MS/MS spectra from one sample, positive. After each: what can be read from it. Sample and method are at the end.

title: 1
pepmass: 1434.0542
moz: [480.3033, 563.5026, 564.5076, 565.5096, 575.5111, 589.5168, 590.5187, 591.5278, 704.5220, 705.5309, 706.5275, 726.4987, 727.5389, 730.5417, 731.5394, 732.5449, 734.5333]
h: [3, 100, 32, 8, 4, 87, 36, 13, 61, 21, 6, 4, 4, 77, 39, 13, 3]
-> Ion formula probably C76H152N2NaO16P2+. Another ion of the same compound would help confirm this. Much of the strong signal is not assigned to this ion. tR 9.4 min.

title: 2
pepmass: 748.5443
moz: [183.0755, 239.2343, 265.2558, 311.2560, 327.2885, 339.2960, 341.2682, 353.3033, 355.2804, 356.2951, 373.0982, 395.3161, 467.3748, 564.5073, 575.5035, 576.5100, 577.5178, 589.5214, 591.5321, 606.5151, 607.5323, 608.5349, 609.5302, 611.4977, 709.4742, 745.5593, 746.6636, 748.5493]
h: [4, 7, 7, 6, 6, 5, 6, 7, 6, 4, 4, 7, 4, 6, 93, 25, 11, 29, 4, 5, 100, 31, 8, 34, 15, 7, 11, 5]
ann: [null, null, null, null, "C20H39O3+", null, "C20H37O4+", "C22H41O3+", null, "C24H38NO+", null, "C24H43O4+", "C28H51O5+", null, "C37H67O4+", "C33H71NO4P+", "C37H69O4+", null, "C38H71O4+", null, null, null, null, "C33H72O7P+", null, null, null, "C40H79NO9P+ (precursor)"]
-> Ion formula probably C40H79NO9P+. Likely class: Glycerophospholipids. tR 9.5 min.

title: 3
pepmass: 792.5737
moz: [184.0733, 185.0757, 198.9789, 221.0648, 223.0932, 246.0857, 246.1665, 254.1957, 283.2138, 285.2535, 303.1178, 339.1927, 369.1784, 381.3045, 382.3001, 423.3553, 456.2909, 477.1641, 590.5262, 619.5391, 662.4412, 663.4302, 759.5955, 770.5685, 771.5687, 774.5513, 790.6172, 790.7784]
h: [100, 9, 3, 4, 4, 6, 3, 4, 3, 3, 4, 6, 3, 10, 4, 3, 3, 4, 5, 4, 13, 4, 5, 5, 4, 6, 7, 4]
ann: ["C5H15NO4P+", null, null, null, null, null, null, null, null, null, null, "C15H32O6P+", null, null, null, null, null, null, null, "C36H76O5P+", "C34H65NO9P+", null, null, null, null, null, null, null]
-> Tentatively the lipid PC 34:1;O2 (C42H82NO10P, [M+H]+). tR 9.5 min.

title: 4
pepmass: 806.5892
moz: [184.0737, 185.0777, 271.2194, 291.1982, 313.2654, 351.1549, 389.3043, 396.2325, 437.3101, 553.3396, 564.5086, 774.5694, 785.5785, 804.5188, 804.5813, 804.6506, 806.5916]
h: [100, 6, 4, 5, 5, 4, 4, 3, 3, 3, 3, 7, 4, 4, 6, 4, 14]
ann: ["C5H15NO4P+", null, null, null, null, null, "C25H41O3+", null, null, null, null, null, null, null, null, null, "C43H85NO10P+ (precursor)"]
-> Tentatively the lipid PS 37:0 (C43H84NO10P, [M+H]+). tR 9.6 min.

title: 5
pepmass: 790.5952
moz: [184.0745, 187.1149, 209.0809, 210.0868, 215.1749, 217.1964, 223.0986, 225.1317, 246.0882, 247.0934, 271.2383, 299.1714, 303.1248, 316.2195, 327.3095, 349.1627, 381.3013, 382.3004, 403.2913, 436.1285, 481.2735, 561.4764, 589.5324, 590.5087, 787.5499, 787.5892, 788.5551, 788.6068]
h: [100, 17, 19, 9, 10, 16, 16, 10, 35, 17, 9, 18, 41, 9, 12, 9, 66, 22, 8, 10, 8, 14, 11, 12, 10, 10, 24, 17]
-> Ion formula probably C43H85NO9P+. tR 9.8 min.

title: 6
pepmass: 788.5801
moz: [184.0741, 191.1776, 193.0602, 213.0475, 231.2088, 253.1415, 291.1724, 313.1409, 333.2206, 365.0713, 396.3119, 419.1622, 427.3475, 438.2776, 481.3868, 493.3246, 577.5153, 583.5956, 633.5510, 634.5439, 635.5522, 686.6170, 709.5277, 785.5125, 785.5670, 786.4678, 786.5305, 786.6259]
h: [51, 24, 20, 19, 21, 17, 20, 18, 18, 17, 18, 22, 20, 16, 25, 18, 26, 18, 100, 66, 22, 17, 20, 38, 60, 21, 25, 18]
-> Ion formula probably C43H83NO9P+. tR 10.2 min.

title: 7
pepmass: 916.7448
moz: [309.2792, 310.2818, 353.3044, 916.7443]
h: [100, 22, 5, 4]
ann: ["C20H37O2+", null, "C22H41O3+", "C52H102NO11+ (precursor)"]
-> Ion formula probably C52H102NO11+. tR 10.2 min.
Possible structures for C52H98O11 [M+NH4]+ (probability): CCCCCCCCC=CCCCCCCCC(=O)OCCOCCOCCOCCOCCOCCOCCOCCOC(=O)CCCCCCCC=CCCCCCCCC (in silico), p=22%; something else, p=78%

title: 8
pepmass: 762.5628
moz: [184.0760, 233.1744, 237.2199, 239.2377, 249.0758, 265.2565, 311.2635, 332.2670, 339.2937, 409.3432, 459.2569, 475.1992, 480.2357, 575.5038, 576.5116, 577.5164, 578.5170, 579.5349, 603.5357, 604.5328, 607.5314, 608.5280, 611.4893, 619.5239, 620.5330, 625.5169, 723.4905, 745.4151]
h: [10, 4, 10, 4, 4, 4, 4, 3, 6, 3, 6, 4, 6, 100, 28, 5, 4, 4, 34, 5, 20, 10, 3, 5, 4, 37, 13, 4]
ann: ["C12H10NO+", null, "C16H29O+", null, null, null, null, null, null, null, null, null, "C21H39NO9P+", "C37H67O4+", null, null, null, null, "C39H71O4+", null, "C38H71O5+", null, null, null, null, "C34H74O7P+", null, null]
-> Ion formula probably C41H81NO9P+. tR 10.2 min.

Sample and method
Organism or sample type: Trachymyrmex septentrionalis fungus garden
Mass spectrometer: maXis
Study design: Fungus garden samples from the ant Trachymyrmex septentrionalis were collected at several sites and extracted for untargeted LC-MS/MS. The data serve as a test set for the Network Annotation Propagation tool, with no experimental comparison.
Extract: dichloromethane/methanol
Material: fungus garden
Method: C18 reversed phase, ESI, maXis Q-TOF
Dataset: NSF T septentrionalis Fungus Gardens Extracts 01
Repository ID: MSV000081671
